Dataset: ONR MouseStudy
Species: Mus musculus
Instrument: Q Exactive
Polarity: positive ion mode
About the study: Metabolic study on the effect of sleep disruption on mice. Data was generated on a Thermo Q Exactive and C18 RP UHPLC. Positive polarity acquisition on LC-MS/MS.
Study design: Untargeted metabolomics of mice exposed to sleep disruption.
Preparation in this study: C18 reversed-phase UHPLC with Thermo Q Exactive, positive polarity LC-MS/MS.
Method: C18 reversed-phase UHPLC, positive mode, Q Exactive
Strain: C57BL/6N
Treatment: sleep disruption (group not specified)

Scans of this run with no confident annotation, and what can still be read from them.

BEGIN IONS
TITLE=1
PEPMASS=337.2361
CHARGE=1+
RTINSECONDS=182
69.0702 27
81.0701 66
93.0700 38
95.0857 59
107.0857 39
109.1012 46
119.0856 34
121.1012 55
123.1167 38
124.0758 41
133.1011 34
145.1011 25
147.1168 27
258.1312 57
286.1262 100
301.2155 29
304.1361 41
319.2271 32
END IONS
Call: Mass differences fit 2 H2O to 301.2155. Small ions: 147.1168 C11H15+, 145.1011 C11H13+, 124.0758 C7H10NO+, 123.1167 C9H15+, 119.0856 C9H11+, 109.1012 C8H13+, 107.0857 C8H11+, 95.0857 C7H11+, 93.0700 C7H9+, 81.0701 C6H9+, 69.0702 C5H9+.

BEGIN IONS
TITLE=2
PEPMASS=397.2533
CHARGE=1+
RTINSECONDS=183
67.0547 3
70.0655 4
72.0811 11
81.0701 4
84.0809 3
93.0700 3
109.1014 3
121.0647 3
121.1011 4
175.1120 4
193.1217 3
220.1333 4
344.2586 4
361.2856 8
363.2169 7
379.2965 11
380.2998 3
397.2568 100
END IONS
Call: Small ions: 109.1014 C8H13+, 93.0700 C7H9+, 84.0809 C5H10N+, 81.0701 C6H9+, 72.0811 C4H10N+, 70.0655 C4H8N+, 67.0547 C5H7+.

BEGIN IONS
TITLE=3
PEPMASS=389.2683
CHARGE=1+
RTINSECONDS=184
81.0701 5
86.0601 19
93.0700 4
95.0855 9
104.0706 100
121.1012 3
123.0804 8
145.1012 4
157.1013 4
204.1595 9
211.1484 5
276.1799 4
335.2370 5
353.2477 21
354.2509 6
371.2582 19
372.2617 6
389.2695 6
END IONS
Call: Best ion formula, uncertain: C24H37O4+. Much of the strong signal is not assigned to this ion.

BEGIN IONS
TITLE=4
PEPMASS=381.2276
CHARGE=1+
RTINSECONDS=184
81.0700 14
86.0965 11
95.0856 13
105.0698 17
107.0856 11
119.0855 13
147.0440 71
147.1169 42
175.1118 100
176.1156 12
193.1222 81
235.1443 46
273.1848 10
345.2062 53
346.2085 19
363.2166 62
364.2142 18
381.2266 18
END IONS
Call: Mass differences fit H2O to 363.2166, 2 H2O to 345.2062. Tentative formulas, best first: C22H29N4O2+ 0.78. If right, neutral C22H28N4O2, [M+H]+. Under C22H29N4O2+: assigned ions: 363.2166 C22H27N4O+, 345.2062 C22H25N4+, 273.1848 C18H25O2+, 235.1443 C13H19N2O2+, 193.1222 C12H17O2+, 175.1118 C12H15O+, 147.1169 C11H15+, 147.0440 C9H7O2+, 119.0855 C9H11+, 107.0856 C8H11+, 105.0698 C8H9+, 95.0856 C7H11+, 86.0965 C5H12N+, 81.0700 C6H9+.

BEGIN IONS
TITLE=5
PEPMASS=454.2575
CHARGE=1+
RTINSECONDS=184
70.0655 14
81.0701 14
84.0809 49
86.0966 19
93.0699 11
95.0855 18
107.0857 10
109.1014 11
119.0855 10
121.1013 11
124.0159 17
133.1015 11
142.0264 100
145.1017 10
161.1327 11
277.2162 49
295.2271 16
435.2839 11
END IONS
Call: Small ions: 161.1327 C12H17+, 145.1017 C11H13+, 119.0855 C9H11+, 109.1014 C8H13+, 107.0857 C8H11+, 95.0855 C7H11+, 93.0699 C7H9+, 86.0966 C5H12N+, 84.0809 C5H10N+, 81.0701 C6H9+, 70.0655 C4H8N+. Tentative formulas, best first: C27H36NO5+ 0.35.

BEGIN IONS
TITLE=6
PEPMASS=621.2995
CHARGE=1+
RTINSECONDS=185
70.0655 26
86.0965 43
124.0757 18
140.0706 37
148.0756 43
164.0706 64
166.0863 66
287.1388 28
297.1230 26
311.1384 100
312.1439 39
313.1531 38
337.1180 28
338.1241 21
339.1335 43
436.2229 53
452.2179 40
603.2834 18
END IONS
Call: Small ions: 86.0965 C5H12N+, 70.0655 C4H8N+.

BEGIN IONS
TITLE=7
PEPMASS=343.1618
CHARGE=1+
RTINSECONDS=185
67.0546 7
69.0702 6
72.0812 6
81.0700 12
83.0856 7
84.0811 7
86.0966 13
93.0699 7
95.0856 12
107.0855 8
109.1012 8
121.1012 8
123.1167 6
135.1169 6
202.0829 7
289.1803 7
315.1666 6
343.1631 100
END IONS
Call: Ion C17H24N2NaO4+, likely [M+Na]+ of C17H24N2O4; structure open. This ion alone may not settle the call.
Assigned peaks: m/z 343.1631 precursor; m/z 315.1666 C16H24N2NaO3+ (loss of CO); m/z 202.0829 C10H13NNaO2+; m/z 135.1169 C10H15+; m/z 123.1167 C9H15+; m/z 109.1012 C8H13+; m/z 107.0855 C8H11+; m/z 95.0856 C7H11+; m/z 93.0699 C7H9+; m/z 86.0966 C5H12N+; m/z 84.0811 C5H10N+; m/z 83.0856 C6H11+; m/z 81.0700 C6H9+; m/z 72.0812 C4H10N+; m/z 69.0702 C5H9+; m/z 67.0546 C5H7+

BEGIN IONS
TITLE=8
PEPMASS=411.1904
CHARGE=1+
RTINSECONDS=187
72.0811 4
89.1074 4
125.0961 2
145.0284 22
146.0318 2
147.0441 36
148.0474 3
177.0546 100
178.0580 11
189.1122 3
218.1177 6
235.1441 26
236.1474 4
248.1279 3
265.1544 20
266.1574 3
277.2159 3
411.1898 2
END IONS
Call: [M+H]+ of C23H26N2O5, probably COc1cc(C=CC(=O)NCCCCNC(=O)C=Cc2ccc(O)cc2)ccc1O. Likely class: Cinnamic acids and derivatives.
Ranked candidates for C23H26N2O5 [M+H]+: 0.72 COc1cc(C=CC(=O)NCCCCNC(=O)C=Cc2ccc(O)cc2)ccc1O; 0.04 Coumaroyl feruloylputrescine, COc1cc(C=CC(=O)N(CCCCN)C(=O)C=Cc2ccc(O)cc2)ccc1O; 0.24 something else
Assigned peaks: m/z 411.1898 precursor; m/z 265.1544 C14H21N2O3+; m/z 235.1441 C13H19N2O2+ (piece *NCCCCNC(=O)C=Cc1ccc(O)cc1); m/z 218.1177 C13H16NO2+ (piece *CCCCNC(=O)C=Cc1ccc(O)cc1); m/z 177.0546 C10H9O3+ feruloyl acylium; m/z 147.0441 C9H7O2+ coumaroyl acylium; m/z 145.0284 C9H5O2+; m/z 89.1074 C4H13N2+
